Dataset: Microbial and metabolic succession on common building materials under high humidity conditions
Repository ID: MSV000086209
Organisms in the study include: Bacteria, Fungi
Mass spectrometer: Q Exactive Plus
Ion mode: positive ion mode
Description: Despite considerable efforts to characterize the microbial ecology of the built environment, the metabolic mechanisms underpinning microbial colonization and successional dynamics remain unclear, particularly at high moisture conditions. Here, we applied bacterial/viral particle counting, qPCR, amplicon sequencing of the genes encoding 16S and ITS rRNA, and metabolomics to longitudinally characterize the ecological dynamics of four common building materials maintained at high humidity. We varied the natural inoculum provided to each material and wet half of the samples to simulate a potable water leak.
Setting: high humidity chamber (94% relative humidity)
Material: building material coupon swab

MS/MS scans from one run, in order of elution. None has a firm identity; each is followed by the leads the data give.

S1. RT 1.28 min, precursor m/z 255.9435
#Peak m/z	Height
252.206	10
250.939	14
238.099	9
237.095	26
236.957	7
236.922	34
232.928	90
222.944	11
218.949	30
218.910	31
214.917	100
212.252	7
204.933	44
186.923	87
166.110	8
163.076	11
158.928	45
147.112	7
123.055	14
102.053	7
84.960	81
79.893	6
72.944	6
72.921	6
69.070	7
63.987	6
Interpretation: Likely inorganic or metal-containing ion. Confidence 0.80.

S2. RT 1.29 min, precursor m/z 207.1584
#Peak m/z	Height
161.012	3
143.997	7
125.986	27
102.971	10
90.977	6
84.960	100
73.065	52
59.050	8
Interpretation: C10H23O4+; most likely C10H22O4 as [M+H]+. No structure assigned. Some main peaks are unassigned, so the spectrum may be mixed.

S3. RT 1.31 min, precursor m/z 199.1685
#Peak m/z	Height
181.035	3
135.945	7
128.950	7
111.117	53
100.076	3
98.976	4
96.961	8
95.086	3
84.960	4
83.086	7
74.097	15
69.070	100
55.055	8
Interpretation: C12H23O2+; most likely C12H22O2 as [M+H]+. No structure assigned. Confidence 0.89.
Fragment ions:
m/z 111.117 C8H15+ loss of C4H8O2
m/z 83.086 C6H11+ loss of C6H12O2
m/z 69.070 C5H9+ loss of C7H14O2
m/z 55.055 C4H7+ loss of C8H16O2

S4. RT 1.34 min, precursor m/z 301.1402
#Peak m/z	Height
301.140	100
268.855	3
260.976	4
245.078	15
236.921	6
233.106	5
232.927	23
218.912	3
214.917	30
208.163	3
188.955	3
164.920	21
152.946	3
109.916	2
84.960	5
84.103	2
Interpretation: Ion formula probably C16H22NaO4+. This scan alone may not settle the call.

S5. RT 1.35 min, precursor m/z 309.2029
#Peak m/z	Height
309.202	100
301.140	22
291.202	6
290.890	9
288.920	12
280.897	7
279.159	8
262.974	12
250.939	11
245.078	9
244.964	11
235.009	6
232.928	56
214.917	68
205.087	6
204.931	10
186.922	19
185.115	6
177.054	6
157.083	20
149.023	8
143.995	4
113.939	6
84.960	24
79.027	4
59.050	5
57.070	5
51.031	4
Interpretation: Ion formula probably C16H30NaO4+. This ion alone may not settle the call. Some main peaks are unassigned, so the spectrum may be mixed.

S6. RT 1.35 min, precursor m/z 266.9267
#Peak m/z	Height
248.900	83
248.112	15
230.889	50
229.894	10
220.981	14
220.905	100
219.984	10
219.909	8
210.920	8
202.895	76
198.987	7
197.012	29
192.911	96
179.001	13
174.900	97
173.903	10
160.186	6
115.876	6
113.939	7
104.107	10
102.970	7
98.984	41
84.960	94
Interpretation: Likely inorganic or metal-containing ion. Confidence 0.80.

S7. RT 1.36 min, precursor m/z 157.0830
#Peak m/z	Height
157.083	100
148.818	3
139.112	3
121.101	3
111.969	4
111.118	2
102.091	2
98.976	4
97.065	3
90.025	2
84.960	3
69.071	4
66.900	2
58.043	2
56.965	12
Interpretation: Ion formula probably C6H14NaO3+. This scan alone may not settle the call.

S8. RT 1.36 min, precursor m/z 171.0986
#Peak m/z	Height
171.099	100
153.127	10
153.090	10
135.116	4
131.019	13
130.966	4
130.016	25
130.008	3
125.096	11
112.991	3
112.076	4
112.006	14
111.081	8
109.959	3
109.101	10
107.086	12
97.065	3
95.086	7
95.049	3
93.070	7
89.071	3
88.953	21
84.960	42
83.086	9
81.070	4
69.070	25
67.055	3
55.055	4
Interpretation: Ion formula probably C7H16NaO3+. This ion alone may not settle the call. Some main peaks are unassigned, so the spectrum may be mixed.

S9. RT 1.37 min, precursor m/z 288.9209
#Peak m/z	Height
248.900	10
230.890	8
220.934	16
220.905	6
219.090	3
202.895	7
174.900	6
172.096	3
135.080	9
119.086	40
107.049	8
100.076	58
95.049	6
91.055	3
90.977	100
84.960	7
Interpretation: Likely inorganic or metal-containing ion. This scan alone may not settle the call. Confidence 0.71.

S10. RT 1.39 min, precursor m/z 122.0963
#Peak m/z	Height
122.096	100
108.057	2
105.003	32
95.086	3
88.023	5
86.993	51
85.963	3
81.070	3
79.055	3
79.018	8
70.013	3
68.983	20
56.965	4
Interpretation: Ion formula probably C8H12N+. This scan alone may not settle the call. Some main peaks are unassigned, so the spectrum may be mixed.

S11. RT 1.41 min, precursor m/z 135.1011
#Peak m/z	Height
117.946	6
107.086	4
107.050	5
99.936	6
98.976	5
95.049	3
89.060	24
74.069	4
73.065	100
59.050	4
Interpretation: [M+H]+ of C6H14O3, probably 2-(2-Ethoxyethoxy)ethanol, CCOCCOCCO. Likely class: Organooxygen compounds. Confidence 0.79.
Ranked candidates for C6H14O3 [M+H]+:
0.79 2-(2-Ethoxyethoxy)ethanol, CCOCCOCCO
0.21 other
Fragment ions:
m/z 89.060 C4H9O2+ loss of C2H6O
m/z 73.065 C4H9O+ (*CCOCC)

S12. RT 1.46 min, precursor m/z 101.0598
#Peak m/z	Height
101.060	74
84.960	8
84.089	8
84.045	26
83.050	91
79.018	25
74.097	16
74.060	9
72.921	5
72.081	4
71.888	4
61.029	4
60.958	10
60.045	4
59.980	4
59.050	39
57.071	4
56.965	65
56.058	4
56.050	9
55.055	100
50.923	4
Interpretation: C5H9O2+; most likely C5H8O2 as [M+H]+. No structure assigned. This scan alone may not settle the call. Confidence 0.89.
Ranked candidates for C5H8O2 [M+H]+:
0.27 Acetylacetone, CC(=O)CC(C)=O
0.03 Gamma-Valerolactone, CC1CCC(=O)O1
0.03 3,3-Dimethylacrylic acid, CC(C)=CC(=O)O
0.03 Glutaraldehyde, O=CCCCC=O
0.03 Tiglic acid, CC=C(C)C(=O)O
0.61 other
Fragment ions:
m/z 101.060 C5H9O2+ (precursor)
m/z 83.050 C5H7O+ loss of H2O
m/z 59.050 C3H7O+ loss of C2H2O
m/z 55.055 C4H7+ loss of CH2O2

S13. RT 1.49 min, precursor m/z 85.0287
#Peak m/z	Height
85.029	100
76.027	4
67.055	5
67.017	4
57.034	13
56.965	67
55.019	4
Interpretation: Losses from the precursor: CO to 57.034. Low-mass fragments fit 57.034 C3H5O+.

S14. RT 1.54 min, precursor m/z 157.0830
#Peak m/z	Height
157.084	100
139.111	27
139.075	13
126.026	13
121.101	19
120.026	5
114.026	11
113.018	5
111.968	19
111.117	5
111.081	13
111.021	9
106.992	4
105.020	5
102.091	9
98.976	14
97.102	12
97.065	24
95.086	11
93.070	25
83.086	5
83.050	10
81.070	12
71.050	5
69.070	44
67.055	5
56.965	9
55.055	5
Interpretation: Ion formula probably C6H14NaO3+. This scan alone may not settle the call.

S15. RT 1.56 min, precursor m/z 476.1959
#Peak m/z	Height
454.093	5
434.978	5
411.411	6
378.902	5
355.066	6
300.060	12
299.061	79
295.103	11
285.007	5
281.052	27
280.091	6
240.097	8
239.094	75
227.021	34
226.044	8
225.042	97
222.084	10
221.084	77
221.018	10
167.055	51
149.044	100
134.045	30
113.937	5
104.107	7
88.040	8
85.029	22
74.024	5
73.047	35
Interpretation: Low-mass fragments fit 149.044 C5H9O5+, 104.107 C5H14NO+, 88.040 C3H6NO2+, 85.029 C4H5O2+.

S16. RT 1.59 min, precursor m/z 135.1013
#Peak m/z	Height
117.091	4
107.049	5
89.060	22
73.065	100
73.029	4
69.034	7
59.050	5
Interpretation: [M+H]+ of C6H14O3, probably 2-(2-Ethoxyethoxy)ethanol, CCOCCOCCO. Likely class: Organooxygen compounds. Confidence 0.80.
Ranked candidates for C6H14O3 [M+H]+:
0.80 2-(2-Ethoxyethoxy)ethanol, CCOCCOCCO
0.20 other
Fragment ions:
m/z 89.060 C4H9O2+ loss of C2H6O
m/z 73.065 C4H9O+ (*CCOCC)
m/z 69.034 C4H5O+ loss of C2H10O2
m/z 59.050 C3H7O+ loss of C3H8O2

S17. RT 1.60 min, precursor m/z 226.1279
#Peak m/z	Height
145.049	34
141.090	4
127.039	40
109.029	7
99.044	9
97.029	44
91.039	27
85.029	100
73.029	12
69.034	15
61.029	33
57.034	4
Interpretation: [M+NH4]+ of C8H16O6; a weak lead is Eleutheroside C, CCOC1OC(CO)C(O)C(O)C1O or something close to it. Likely class: Organooxygen compounds. Confidence 0.63.
Ranked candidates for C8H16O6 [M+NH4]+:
0.63 Eleutheroside C, CCOC1OC(CO)C(O)C(O)C1O
0.05 5-ethoxy-2-(hydroxymethyl)oxane-3,4,5-triol, CCOC1(O)COC(CO)C(O)C1O
0.32 other
Fragment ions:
m/z 145.049 C6H9O4+ loss of C2H11NO2
m/z 127.039 C6H7O3+ loss of C2H13NO3
m/z 109.029 C6H5O2+ loss of C2H15NO4
m/z 99.044 C5H7O2+ loss of C3H13NO4
m/z 97.029 C5H5O2+ loss of C3H15NO4
m/z 91.039 C3H7O3+ loss of C5H13NO3
m/z 85.029 C4H5O2+ loss of C4H15NO4
m/z 73.029 C3H5O2+ loss of C5H15NO4
m/z 69.034 C4H5O+ loss of C4H15NO5
m/z 61.029 C2H5O2+ loss of C6H15NO4

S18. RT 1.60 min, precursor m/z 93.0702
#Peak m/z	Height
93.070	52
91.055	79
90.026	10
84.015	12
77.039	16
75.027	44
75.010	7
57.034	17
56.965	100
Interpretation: Low-mass fragments fit 91.055 C7H7+, 77.039 C6H5+. Commonly read as 91.055 (benzyl or tropylium), though other structures fit.

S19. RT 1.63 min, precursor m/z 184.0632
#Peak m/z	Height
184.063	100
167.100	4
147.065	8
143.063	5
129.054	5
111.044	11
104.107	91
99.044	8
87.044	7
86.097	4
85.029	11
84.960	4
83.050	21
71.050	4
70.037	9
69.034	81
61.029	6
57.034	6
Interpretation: [M+H]+ of C5H13NO4S, probably choline sulfate, C[N+](C)(C)CCOS(=O)(=O)[O-]. Likely class: Organic sulfuric acids and derivatives. Confidence 0.70.
Ranked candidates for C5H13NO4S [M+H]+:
0.70 choline sulfate, C[N+](C)(C)CCOS(=O)(=O)[O-]
0.30 other
Fragment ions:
m/z 184.063 C5H14NO4S+ (precursor)
m/z 104.107 C5H14NO+ choline
m/z 99.044 C5H7O2+ loss of H7NO2S
m/z 87.044 C4H7O2+ loss of CH7NO2S
m/z 86.097 C5H12N+ loss of H2O4S
m/z 85.029 C4H5O2+ loss of CH9NO2S
m/z 83.050 C5H7O+ loss of H7NO3S
m/z 71.050 C4H7O+ loss of CH7NO3S
m/z 69.034 C4H5O+ loss of CH9NO3S
m/z 61.029 C2H5O2+ loss of C3H9NO2S
m/z 57.034 C3H5O+ loss of C2H9NO3S
